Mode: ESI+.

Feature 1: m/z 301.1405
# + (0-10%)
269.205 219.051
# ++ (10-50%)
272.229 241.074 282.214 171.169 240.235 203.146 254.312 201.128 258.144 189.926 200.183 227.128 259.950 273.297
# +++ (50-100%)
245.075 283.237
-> Tentative composition C16H22NaO4+. Elutes at 12.9 min.

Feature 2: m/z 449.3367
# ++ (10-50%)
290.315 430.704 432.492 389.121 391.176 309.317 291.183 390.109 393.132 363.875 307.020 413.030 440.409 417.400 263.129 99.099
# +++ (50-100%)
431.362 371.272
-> Tentative composition C26H45N2O4+. A better scan would help confirm this. Some main peaks are unassigned, so the spectrum may be mixed. Elutes at 13.1 min.

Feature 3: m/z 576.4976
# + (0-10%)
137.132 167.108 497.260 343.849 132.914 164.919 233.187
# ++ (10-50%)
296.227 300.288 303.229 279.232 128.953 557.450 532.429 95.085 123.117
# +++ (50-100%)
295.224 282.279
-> Tentative composition C36H66NO4+. A better scan would help confirm this. Elutes at 12.2 min.

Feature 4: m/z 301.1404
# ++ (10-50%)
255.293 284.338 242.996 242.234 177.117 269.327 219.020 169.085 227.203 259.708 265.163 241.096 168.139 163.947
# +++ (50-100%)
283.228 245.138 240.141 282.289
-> Tentative composition C16H22NaO4+. A better scan would help confirm this. Elutes at 13.1 min.

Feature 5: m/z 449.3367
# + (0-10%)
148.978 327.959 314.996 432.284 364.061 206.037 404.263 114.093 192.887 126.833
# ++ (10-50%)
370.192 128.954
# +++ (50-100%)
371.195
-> Tentative composition C26H45N2O4+. A better scan would help confirm this. Some main peaks are unassigned, so the spectrum may be mixed. Elutes at 13.1 min.

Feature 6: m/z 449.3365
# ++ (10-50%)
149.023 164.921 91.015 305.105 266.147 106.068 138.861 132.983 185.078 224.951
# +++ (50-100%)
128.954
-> Tentative composition C26H45N2O4+. A better scan would help confirm this. Elutes at 13.3 min.

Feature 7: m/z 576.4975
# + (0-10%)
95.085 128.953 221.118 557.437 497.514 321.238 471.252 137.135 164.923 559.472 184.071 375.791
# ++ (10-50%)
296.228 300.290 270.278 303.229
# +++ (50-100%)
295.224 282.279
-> Tentative composition C36H66NO4+. A better scan would help confirm this. Elutes at 12.4 min.

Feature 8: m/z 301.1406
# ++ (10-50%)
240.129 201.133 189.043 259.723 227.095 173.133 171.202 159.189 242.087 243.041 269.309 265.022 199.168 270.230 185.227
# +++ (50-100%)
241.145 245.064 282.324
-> Tentative composition C16H22NaO4+. A better scan would help confirm this. Elutes at 13.4 min.

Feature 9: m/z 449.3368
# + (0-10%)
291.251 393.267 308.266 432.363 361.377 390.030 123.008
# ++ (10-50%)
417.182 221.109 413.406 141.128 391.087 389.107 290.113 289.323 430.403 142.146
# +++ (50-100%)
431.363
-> Tentative composition C26H45N2O4+. A better scan would help confirm this. Some main peaks are unassigned, so the spectrum may be mixed. Elutes at 12.3 min.

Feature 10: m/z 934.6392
# + (0-10%)
787.475 267.121 899.603 149.060 843.539
# ++ (10-50%)
563.227 619.290 675.353 731.414 219.174 [C15H23O+] 583.363 [C35H51O7+] 639.425 [C39H59O7+] 581.237 [C32H37O10+]
# +++ (50-100%)
415.175 [C23H27O7+] 527.300 [C31H43O7+] 471.237 [C27H35O7+]
-> [M+NH4]+ of C56H84O10; best candidate, uncertain: CC(C)(C)c1cc(CCC(=O)OCC(CO)(COC(=O)CCc2cc(C(C)(C)C)c(O)c(C(C)(C)C)c2)COC(=O)CCc2cc(C(C)(C)C)c(O)c(C(C)(C)C)c2)cc(C(C)(C)C)c1O. Confidence 0.70. Elutes at 13.0 min.
Candidates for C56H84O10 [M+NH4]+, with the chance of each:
- CC(C)(C)c1cc(CCC(=O)OCC(CO)(COC(=O)CCc2cc(C(C)(C)C)c(O)c(C(C)(C)C)c2)COC(=O)CCc2cc(C(C)(C)C)c(O)c(C(C)(C)C)c2)cc(C(C)(C)C)c1O (70%)
- none of these (30%)

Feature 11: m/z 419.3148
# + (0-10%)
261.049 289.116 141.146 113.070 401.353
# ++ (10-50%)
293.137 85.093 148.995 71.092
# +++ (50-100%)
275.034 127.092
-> Tentative composition C26H43O4+. A better scan would help confirm this. Some main peaks are unassigned, so the spectrum may be mixed. Elutes at 13.2 min.

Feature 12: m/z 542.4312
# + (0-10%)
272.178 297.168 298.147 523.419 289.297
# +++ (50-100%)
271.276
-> Tentative composition C31H58NO6+. What was isolated is the M+2 isotope of that ion. Elutes at 13.0 min.

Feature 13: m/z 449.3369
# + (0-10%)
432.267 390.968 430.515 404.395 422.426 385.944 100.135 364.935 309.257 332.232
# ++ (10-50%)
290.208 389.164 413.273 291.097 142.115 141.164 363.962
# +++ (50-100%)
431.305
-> Tentative composition C26H45N2O4+. A better scan would help confirm this. Elutes at 12.8 min.

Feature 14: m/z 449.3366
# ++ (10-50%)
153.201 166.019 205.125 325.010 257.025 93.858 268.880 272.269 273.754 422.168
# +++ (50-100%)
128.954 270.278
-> Tentative composition C26H45N2O4+. A better scan would help confirm this. Elutes at 12.5 min.

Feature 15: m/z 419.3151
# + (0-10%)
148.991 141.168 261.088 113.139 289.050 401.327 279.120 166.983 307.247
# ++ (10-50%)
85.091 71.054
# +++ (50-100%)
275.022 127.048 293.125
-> Tentative composition C26H43O4+. A better scan would help confirm this. Some main peaks are unassigned, so the spectrum may be mixed. Elutes at 12.8 min.

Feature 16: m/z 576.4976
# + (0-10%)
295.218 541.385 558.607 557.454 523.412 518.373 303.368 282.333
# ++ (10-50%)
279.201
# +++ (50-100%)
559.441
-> Tentative composition C36H66NO4+. A better scan would help confirm this. Some main peaks are unassigned, so the spectrum may be mixed. Elutes at 12.2 min.

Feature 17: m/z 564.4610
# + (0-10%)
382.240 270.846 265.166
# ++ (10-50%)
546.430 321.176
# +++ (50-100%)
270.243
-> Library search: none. Formula candidates: C34H62NO5+, score 0.53. Elutes at 12.5 min.

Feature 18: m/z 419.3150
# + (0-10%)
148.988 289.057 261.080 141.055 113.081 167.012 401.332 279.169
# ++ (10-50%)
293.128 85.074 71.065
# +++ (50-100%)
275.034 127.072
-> Tentative composition C26H43O4+. A better scan would help confirm this. Some main peaks are unassigned, so the spectrum may be mixed. Elutes at 12.9 min.

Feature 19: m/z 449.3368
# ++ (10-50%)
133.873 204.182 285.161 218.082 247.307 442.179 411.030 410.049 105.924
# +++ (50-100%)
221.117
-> Tentative composition C26H45N2O4+. A better scan would help confirm this. Elutes at 12.3 min.

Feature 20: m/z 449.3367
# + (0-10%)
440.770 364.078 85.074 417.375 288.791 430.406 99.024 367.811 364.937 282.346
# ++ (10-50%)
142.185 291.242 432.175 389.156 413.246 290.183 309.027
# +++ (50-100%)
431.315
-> Tentative composition C26H45N2O4+. A better scan would help confirm this. Some main peaks are unassigned, so the spectrum may be mixed. Elutes at 12.9 min.

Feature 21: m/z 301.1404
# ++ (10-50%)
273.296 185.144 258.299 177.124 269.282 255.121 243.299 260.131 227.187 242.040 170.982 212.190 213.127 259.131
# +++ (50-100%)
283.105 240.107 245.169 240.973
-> Composition C16H22NaO4+; not identified further. This ion alone may not settle the call. Elutes at 12.1 min.

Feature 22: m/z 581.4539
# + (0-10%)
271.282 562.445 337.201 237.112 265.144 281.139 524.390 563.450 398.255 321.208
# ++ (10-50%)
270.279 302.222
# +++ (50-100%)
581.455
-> Tentative composition C36H62NaO4+. This ion alone may not settle the call. Elutes at 12.2 min.

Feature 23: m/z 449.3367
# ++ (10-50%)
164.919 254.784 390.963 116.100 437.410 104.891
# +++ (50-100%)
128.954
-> Composition C26H45N2O4+; not identified further. A better scan would help confirm this. Elutes at 12.9 min.

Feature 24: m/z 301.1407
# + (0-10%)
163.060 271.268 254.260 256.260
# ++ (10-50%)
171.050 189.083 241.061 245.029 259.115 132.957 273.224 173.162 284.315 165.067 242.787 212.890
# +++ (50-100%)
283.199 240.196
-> Tentative composition C16H22NaO4+. A better scan would help confirm this. Elutes at 12.8 min.

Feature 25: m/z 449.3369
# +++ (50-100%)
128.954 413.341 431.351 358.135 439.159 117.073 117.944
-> Tentative composition C26H45N2O4+. A better scan would help confirm this. Elutes at 12.8 min.

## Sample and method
Species: Homo sapiens
This injection: material: plasma; method: LC-MS positive mode, Orbitrap Velos, CSH column; extract: modified Folch chloroform/methanol
Data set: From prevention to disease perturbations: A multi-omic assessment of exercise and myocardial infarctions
